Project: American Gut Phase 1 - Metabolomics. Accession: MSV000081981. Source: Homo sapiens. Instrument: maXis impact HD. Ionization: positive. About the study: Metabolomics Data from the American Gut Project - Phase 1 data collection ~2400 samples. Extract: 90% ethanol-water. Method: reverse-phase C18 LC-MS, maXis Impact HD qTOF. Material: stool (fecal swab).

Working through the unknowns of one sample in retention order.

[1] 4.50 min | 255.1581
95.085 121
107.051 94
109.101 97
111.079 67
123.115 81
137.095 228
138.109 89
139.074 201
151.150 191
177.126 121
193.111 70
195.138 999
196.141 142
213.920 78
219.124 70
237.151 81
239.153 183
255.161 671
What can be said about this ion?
Low-mass fragments fit 109.101 C8H13+, 95.085 C7H11+.

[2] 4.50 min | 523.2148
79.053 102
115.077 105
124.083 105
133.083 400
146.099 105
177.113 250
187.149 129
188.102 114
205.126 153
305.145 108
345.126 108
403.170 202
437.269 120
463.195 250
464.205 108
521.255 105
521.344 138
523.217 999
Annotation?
Low-mass fragments fit 79.053 C6H7+.

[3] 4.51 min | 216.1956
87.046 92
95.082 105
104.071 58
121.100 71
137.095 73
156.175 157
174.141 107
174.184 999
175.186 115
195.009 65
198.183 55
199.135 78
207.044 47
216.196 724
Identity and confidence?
Losses from the precursor: C2H2O to 174.184, C2H4O2 to 156.175. C12H26NO2+; most likely C12H25NO2 as [M+H]+. No structure assigned. A better scan would help confirm this. (p = 0.80)

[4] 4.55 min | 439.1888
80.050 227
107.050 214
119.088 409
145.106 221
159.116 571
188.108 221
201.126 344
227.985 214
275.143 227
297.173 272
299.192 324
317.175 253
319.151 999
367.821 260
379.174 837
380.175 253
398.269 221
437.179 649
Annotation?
Low-mass fragments fit 159.116 C12H15+.

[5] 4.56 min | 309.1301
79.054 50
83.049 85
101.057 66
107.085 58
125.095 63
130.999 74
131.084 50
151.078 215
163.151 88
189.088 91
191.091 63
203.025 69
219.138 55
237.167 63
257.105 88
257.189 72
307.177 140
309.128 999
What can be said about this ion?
Tentative composition C14H22NaO6+. A better scan would help confirm this.

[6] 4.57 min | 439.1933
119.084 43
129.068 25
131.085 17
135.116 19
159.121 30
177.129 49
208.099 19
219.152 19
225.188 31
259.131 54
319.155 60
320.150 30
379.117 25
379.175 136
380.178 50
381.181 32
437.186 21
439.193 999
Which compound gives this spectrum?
Main product ions: 379.175 C20H27O7+, 135.116 C10H15+, 131.085 C10H11+. Tentative composition C20H32NaO9+.

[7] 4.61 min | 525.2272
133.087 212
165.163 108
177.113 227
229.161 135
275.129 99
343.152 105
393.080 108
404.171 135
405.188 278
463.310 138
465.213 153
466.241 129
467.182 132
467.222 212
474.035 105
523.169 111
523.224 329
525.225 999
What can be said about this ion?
Low-mass fragments fit 165.163 C12H21+.

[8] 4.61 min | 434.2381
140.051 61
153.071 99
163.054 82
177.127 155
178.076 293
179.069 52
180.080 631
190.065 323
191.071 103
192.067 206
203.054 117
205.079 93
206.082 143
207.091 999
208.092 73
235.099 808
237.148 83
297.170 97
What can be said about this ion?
Tentative composition C20H36NO9+. A better scan would help confirm this. (p = 0.80)
